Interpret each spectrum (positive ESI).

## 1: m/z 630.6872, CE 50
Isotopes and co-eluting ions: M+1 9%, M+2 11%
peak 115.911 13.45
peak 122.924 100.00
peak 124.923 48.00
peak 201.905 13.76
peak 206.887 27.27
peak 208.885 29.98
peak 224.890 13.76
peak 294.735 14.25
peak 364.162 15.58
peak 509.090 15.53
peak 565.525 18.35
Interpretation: Likely inorganic or metal-containing ion. Confidence 0.80. Observed at 7.7 min.

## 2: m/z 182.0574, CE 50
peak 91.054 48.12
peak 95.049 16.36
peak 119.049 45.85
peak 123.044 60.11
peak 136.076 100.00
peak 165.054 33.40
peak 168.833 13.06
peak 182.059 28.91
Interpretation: The ion is C7H13KNO2+. Another ion of the same compound would help confirm this. The spectrum may be mixed. Observed at 7.7 min.

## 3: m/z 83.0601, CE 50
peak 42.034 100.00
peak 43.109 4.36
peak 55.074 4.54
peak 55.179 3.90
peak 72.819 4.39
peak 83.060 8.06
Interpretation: The ion is C4H7N2+. A better scan would help confirm this. Confidence 0.97. Observed at 7.7 min.
Fragment ions: m/z 42.034 C2H4N+ (C2H3N lost); m/z 83.060 precursor

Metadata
Species: Homo sapiens (uninfected)
Acquired on: Thermo Orbitrap Exploris 240
This injection: health: uninfected; material: red blood cells; treatment: vehicle (DMSO); time: 12 h; chromatography: HILIC; Atlantis Premier BEH Z-HILIC (100 x 2.1mm, 1.7um)
Title: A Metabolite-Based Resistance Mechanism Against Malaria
